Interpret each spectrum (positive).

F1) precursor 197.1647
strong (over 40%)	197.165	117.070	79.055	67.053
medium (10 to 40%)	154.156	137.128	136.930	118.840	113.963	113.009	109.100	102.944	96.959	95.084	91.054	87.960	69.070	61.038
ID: Tentative composition C11H21N2O+. Some main peaks are unassigned, so the spectrum may be mixed. Elutes at 15.2 min.

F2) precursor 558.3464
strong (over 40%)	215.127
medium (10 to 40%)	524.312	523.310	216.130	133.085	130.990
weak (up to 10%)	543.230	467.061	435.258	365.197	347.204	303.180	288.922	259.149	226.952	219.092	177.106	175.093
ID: Likely formula C25H48O12 ([M+NH4]+, ion C25H52NO12+). A better scan would help confirm this. Elutes at 15.2 min.
Candidates for C25H48O12 [M+NH4]+, with the chance of each: 0.12 O=C(O)CCCCCCCC(=O)OCCOCCOCCOCCOCCOCCOCCOCCO (in silico); 0.05 O=C(CCCCCCCC(=O)OCCOCCOCCOCCO)OCCOCCOCCOCCO (in silico); 0.83 not listed
Peaks: 133.085 C6H13O3+; 215.127 C11H19O4+; 259.149 C20H19+; 303.180 C15H27O6+; 523.310 C25H47O11+ (H2O + NH3 lost)

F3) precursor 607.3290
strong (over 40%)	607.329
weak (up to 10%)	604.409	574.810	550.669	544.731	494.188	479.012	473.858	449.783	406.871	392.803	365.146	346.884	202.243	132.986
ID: Tentative composition C27H52NaO13+. Another ion of the same compound would help confirm this. Elutes at 15.3 min.

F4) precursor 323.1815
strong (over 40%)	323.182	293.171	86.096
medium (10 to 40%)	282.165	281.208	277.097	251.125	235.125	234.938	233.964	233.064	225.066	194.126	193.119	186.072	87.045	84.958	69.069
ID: Losses from the precursor: CH2O to 293.171. By mass alone: 86.096 C5H12N+. Elutes at 15.3 min.

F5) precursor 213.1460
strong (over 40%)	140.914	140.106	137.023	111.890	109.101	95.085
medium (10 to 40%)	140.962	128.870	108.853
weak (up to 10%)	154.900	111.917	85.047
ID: By mass alone: 95.085 C7H11+. Elutes at 15.3 min.

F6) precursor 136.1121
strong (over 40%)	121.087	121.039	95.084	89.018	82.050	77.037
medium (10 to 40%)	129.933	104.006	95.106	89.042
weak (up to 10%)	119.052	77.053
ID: Tentative composition C9H14N+. Some main peaks are unassigned, so the spectrum may be mixed. Elutes at 15.3 min.

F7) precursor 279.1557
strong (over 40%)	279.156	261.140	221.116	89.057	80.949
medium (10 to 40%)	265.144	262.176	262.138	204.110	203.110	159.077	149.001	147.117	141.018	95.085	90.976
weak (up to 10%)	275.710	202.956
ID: By mass alone: 95.085 C7H11+. Elutes at 15.4 min.

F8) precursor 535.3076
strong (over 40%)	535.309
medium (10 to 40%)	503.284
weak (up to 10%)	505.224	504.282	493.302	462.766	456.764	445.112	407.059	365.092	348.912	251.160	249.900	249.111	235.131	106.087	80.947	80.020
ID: Losses from the precursor: CH4O to 503.284. By mass alone: 106.087 C4H12NO2+. Elutes at 15.3 min.

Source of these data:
Source: Homo sapiens
Acquired on: 6540 Q-TOF LC/MS
Time: 16 h
Treatment: IL-12/IL-18 plus anti-CD3/CD28
Material: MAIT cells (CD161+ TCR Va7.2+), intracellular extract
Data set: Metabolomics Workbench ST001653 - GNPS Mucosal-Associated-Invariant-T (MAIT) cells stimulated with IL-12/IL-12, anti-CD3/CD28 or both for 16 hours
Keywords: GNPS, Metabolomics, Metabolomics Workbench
